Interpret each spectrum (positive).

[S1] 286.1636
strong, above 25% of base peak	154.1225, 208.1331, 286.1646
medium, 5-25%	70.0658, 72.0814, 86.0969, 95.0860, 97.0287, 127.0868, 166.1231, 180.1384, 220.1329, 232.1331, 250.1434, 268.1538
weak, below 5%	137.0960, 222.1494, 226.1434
Precursor loses H2O to 268.1538, 2 H2O to 250.1434, 3 H2O to 232.1331, C5H8O4 to 154.1225. Candidate ion formulas, none certain: C14H24NO5+ (88% of fragment height). The first would be C14H23NO5 as [M+H]+. Under C14H24NO5+: main product ions: 268.1538 C14H22NO4+, 250.1434 C14H20NO3+, 232.1331 C14H18NO2+, 226.1434 C12H20NO3+, 222.1494 C13H20NO2+, 220.1329 C13H18NO2+, 208.1331 C12H18NO2+, 180.1384 C11H18NO+, 166.1231 C10H16NO+, 154.1225 C9H16NO+, 137.0960 C9H13O+, 97.0287 C5H5O2+, 95.0860 C7H11+, 86.0969 C5H12N+, 72.0814 C4H10N+, 70.0658 C4H8N+. Elutes at 0.7 min.

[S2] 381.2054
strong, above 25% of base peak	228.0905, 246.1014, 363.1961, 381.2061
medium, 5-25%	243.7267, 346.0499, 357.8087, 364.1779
Precursor loses H2O to 363.1961. Candidate ion formulas, none certain: C19H30ClN4O2+ (81% of fragment height). Elutes at 0.8 min.

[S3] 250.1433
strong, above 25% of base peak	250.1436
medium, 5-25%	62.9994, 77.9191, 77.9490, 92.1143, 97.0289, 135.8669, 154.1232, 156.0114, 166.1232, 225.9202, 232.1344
Tentative composition C14H20NO3+. Confidence 0.87. Elutes at 0.9 min.
Annotated peaks: 250.1436 C14H20NO3+ (precursor); 232.1344 C14H18NO2+; 166.1232 C10H16NO+; 154.1232 C9H16NO+; 97.0289 C5H5O2+

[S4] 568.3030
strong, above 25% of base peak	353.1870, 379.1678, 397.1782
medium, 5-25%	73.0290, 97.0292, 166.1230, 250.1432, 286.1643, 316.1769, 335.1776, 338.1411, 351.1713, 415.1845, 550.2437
Fragments with one fitting formula: 166.1230 C10H16NO+, 73.0290 C3H5O2+. Elutes at 1.0 min.

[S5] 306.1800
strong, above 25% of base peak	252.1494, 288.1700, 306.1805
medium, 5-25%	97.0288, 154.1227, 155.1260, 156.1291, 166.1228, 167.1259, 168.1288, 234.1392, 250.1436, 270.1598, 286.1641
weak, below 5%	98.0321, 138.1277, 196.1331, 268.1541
Precursor loses H2O to 288.1700, 2 H2O to 270.1598, 3 H2O to 252.1494. Candidate ion formulas, none certain: C16H24N3O3+ (64% of fragment height). The first would be C16H23N3O3 as [M+H]+. Under C16H24N3O3+: peaks explained: 288.1700 C16H22N3O2+, 270.1598 C16H20N3O+, 252.1494 C16H18N3+, 250.1436 C14H20NO3+, 166.1228 C10H16NO+, 154.1227 C9H16NO+, 97.0288 C5H5O2+. Elutes at 1.1 min.

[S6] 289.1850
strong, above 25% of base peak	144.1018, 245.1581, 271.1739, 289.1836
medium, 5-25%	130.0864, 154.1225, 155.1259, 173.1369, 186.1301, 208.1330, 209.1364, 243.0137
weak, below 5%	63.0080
Fragments with one fitting formula: 154.1225 C9H16NO+, 144.1018 C7H14NO2+. Elutes at 1.2 min.

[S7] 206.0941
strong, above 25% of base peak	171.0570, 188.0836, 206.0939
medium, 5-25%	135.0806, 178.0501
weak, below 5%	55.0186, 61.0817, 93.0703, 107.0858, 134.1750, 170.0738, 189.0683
Tentative composition C9H17ClNO2+. Confidence 0.72. Elutes at 1.3 min.
Annotated peaks: 206.0939 C9H17ClNO2+ (precursor); 188.0836 C9H15ClNO+; 171.0570 C9H12ClO+; 107.0858 C8H11+

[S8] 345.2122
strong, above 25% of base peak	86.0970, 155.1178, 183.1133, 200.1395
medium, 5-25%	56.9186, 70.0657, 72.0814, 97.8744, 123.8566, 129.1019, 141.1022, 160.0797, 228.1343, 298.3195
Tentatively Asn-Ile-Val, CCC(C)C(NC(=O)C(N)CC(N)=O)C(=O)NC(C(=O)O)C(C)C or a related isomer (C15H28N4O5, [M+H]+). Confidence 0.52. Elutes at 1.5 min.
Candidates for C15H28N4O5 [M+H]+, with the chance of each: Asn-Ile-Val, CCC(C)C(NC(=O)C(N)CC(N)=O)C(=O)NC(C(=O)O)C(C)C (0.29); Asn-Leu-Val, CC(C)CC(NC(=O)C(N)CC(N)=O)C(=O)NC(C(=O)O)C(C)C (0.07); something else (0.64)
Annotated peaks: 228.1343 C10H18N3O3+; 200.1395 C9H18N3O2+; 183.1133 C9H15N2O2+; 155.1178 C8H15N2O+; 141.1022 C7H13N2O+; 129.1019 C6H13N2O+; 86.0970 C5H12N+; 72.0814 C4H10N+; 70.0657 C4H8N+

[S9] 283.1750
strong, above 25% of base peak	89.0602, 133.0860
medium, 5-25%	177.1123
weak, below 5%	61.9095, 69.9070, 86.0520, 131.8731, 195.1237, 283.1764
[M+H]+ of C12H26O7, probably Hexaethylene glycol, OCCOCCOCCOCCOCCOCCO. Confidence 0.83. Elutes at 1.5 min.
Candidates for C12H26O7 [M+H]+, with the chance of each: Hexaethylene glycol, OCCOCCOCCOCCOCCOCCO (0.83); something else (0.17)
Annotated peaks: 283.1764 C12H27O7+ (precursor); 177.1123 C8H17O4+ (piece *CCOCCOCCOCCO); 133.0860 C6H13O3+ (piece *CCOCCOCCO); 89.0602 C4H9O2+ (piece *CCOCCO)

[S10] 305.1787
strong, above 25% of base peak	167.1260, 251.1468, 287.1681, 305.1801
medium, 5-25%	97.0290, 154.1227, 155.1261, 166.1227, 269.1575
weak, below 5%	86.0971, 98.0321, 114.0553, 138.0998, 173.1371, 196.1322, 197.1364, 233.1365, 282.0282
Precursor loses H2O to 287.1681, 2 H2O to 269.1575, 3 H2O to 251.1468. Fragments with one fitting formula: 97.0290 C5H5O2+. Elutes at 1.6 min.

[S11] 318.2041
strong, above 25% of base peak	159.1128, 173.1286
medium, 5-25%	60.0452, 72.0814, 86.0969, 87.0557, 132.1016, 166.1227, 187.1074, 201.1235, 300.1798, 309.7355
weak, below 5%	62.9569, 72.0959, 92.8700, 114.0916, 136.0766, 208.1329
Fragments with one fitting formula: 173.1286 C8H17N2O2+, 166.1227 C10H16NO+, 159.1128 C7H15N2O2+, 87.0557 C3H7N2O+, 86.0969 C5H12N+, 72.0814 C4H10N+. Elutes at 1.7 min.

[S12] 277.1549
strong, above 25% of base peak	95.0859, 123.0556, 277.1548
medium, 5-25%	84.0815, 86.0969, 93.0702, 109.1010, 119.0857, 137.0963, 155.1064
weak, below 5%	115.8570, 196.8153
Tentative composition C15H21N2O3+. Another ion of the same compound would help confirm this. Confidence 0.61. Elutes at 1.8 min.
Annotated peaks: 277.1548 C15H21N2O3+ (precursor); 155.1064 C9H15O2+; 137.0963 C9H13O+; 123.0556 C6H7N2O+; 119.0857 C9H11+; 109.1010 C8H13+; 95.0859 C7H11+; 93.0702 C7H9+; 86.0969 C5H12N+; 84.0815 C5H10N+

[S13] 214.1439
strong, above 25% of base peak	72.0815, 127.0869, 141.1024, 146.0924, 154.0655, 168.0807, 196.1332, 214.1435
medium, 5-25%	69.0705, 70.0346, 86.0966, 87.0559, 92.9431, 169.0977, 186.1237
The ion is C11H20NO3+. Elutes at 1.9 min.

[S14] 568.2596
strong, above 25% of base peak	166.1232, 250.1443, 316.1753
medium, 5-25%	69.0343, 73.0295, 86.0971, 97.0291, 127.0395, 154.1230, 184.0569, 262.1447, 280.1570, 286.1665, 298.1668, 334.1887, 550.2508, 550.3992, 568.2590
Precursor loses H2O to 550.2508. Fragments with one fitting formula: 166.1232 C10H16NO+, 154.1230 C9H16NO+, 127.0395 C6H7O3+, 97.0291 C5H5O2+, 86.0971 C5H12N+. Elutes at 2.1 min.

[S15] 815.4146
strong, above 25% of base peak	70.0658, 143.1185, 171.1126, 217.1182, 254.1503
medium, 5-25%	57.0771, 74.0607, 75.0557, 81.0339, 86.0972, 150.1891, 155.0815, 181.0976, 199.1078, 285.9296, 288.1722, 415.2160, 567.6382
Fragments with one fitting formula: 155.0815 C7H11N2O2+, 143.1185 C7H15N2O+, 81.0339 C5H5O+, 75.0557 C2H7N2O+, 74.0607 C3H8NO+. Elutes at 2.2 min.

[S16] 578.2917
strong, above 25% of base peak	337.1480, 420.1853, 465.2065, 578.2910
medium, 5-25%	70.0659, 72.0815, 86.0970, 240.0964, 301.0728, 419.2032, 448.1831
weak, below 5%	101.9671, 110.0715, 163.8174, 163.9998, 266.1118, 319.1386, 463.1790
Fragments with one fitting formula: 110.0715 C5H8N3+, 86.0970 C5H12N+, 72.0815 C4H10N+. Elutes at 2.3 min.

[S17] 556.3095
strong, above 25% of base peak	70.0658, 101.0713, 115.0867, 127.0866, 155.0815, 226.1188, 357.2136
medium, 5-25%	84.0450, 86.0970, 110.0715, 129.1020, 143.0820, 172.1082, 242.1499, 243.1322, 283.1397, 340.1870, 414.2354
Likely formula C24H41N7O8 ([M+H]+, ion C24H42N7O8+). A better scan would help confirm this. Confidence 0.78. Elutes at 2.3 min.
Annotated peaks: 414.2354 C18H32N5O6+; 357.2136 C16H29N4O5+; 340.1870 C16H26N3O5+; 243.1322 C9H17N5O3+•; 242.1499 C11H20N3O3+; 226.1188 C10H16N3O3+; 172.1082 C7H14N3O2+; 155.0815 C7H11N2O2+; 143.0820 C6H11N2O2+; 129.1020 C6H13N2O+; 127.0866 C6H11N2O+; 115.0867 C5H11N2O+; 110.0715 C5H8N3+; 101.0713 C4H9N2O+; 86.0970 C5H12N+; 84.0450 C4H6NO+; 70.0658 C4H8N+

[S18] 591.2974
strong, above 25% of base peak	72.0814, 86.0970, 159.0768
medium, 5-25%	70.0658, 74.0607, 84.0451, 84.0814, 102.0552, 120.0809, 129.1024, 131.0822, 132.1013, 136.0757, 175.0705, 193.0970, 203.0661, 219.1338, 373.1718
Fragments with one fitting formula: 159.0768 C6H11N2O3+, 136.0757 C8H10NO+, 131.0822 C5H11N2O2+, 129.1024 C6H13N2O+, 120.0809 C8H10N+, 102.0552 C4H8NO2+, 86.0970 C5H12N+, 84.0814 C5H10N+, 84.0451 C4H6NO+, 74.0607 C3H8NO+, 72.0814 C4H10N+, 70.0658 C4H8N+. Candidate ion formulas, none certain: C24H43N6O11+ (100% of fragment height). Elutes at 2.4 min.

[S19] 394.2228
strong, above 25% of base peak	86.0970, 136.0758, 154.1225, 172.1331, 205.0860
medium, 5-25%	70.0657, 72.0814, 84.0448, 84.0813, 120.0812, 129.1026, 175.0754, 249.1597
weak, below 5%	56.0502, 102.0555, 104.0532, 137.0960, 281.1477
Fragments with one fitting formula: 172.1331 C9H18NO2+, 154.1225 C9H16NO+, 136.0758 C8H10NO+, 129.1026 C6H13N2O+, 120.0812 C8H10N+, 86.0970 C5H12N+, 84.0813 C5H10N+, 84.0448 C4H6NO+, 72.0814 C4H10N+, 70.0657 C4H8N+. Elutes at 2.4 min.

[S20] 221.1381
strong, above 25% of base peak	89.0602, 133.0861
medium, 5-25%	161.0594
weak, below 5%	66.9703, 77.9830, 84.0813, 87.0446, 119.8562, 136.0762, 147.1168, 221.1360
Likely formula C10H20O5 ([M+H]+, ion C10H21O5+). Confidence 0.90. Elutes at 2.5 min.
Candidates, with the chance of each: 15-Crown-5, C1COCCOCCOCCOCCO1 as [M+H]+ (0.46); pentaethylene glycol, OCCOCCOCCOCCOCCO as [M+H-H2O]+ (0.20); 1,2,5,8,11-pentaoxacyclopentadecane, C1CCOOCCOCCOCCOC1 as [M+H]+ (0.05); something else (0.29)
Annotated peaks: 133.0861 C6H13O3+; 89.0602 C4H9O2+

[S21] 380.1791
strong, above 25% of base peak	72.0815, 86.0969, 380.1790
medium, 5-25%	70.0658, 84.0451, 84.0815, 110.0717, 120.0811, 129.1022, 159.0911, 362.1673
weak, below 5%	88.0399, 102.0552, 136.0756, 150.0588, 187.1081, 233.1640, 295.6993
Fragments with one fitting formula: 136.0756 C8H10NO+, 129.1022 C6H13N2O+, 120.0811 C8H10N+, 110.0717 C5H8N3+, 102.0552 C4H8NO2+, 88.0399 C3H6NO2+, 86.0969 C5H12N+, 84.0815 C5H10N+, 84.0451 C4H6NO+, 72.0815 C4H10N+, 70.0658 C4H8N+. Candidate ion formulas, none certain: C16H27N3NaO6+ (74% of fragment height). Elutes at 2.6 min.

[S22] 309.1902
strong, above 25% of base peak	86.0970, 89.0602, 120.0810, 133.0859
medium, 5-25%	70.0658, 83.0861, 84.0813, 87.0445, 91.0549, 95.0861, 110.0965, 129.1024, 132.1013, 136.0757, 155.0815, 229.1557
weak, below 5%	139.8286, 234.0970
Fragments with one fitting formula: 155.0815 C7H11N2O2+, 133.0859 C6H13O3+, 129.1024 C6H13N2O+, 110.0965 C7H12N+, 95.0861 C7H11+, 91.0549 C7H7+, 89.0602 C4H9O2+, 87.0445 C4H7O2+, 86.0970 C5H12N+, 84.0813 C5H10N+, 83.0861 C6H11+, 70.0658 C4H8N+. Elutes at 2.6 min.

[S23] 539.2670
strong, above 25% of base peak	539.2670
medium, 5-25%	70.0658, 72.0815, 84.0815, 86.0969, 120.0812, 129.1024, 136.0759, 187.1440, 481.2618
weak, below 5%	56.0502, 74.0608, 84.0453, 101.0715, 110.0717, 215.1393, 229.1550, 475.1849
Fragments with one fitting formula: 136.0759 C8H10NO+, 129.1024 C6H13N2O+, 120.0812 C8H10N+, 110.0717 C5H8N3+, 101.0715 C4H9N2O+, 86.0969 C5H12N+, 72.0815 C4H10N+. Elutes at 2.7 min.

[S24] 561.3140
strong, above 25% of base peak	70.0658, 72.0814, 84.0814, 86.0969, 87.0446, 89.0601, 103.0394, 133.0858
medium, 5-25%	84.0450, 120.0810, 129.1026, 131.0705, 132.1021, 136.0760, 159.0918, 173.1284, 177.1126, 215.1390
Fragments with one fitting formula: 173.1284 C8H17N2O2+, 159.0918 C10H11N2+, 136.0760 C8H10NO+, 133.0858 C6H13O3+, 132.1021 C6H14NO2+, 131.0705 C6H11O3+, 129.1026 C6H13N2O+, 120.0810 C8H10N+, 103.0394 C4H7O3+, 89.0601 C4H9O2+, 87.0446 C4H7O2+, 86.0969 C5H12N+, 84.0814 C5H10N+, 84.0450 C4H6NO+, 72.0814 C4H10N+, 70.0658 C4H8N+. Candidate ion formulas, none certain: C28H46N2NaO8+ (100% of fragment height). Elutes at 2.8 min.

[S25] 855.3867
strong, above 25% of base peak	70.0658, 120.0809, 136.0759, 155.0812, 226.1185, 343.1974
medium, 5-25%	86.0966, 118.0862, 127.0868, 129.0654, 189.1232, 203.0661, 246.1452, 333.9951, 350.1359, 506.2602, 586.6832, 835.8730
Fragments with one fitting formula: 136.0759 C8H10NO+, 127.0868 C6H11N2O+, 120.0809 C8H10N+, 118.0862 C5H12NO2+, 86.0966 C5H12N+, 70.0658 C4H8N+. Elutes at 2.8 min.

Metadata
Organism: Homo sapiens
Mass spectrometer: Q Exactive
Study design: Pilot study of an anti-inflammatory diet in patients with active rheumatoid arthritis. Plasma and fecal samples were collected from each patient at three time points (T1, T2, T3) during the diet. Food items and blanks were also run.
Method: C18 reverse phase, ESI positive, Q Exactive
Treatment: anti-inflammatory diet
Material: feces
Extract: methanol-water (1:1)
Time: visit T3
Clinical group: rheumatoid arthritis
Project: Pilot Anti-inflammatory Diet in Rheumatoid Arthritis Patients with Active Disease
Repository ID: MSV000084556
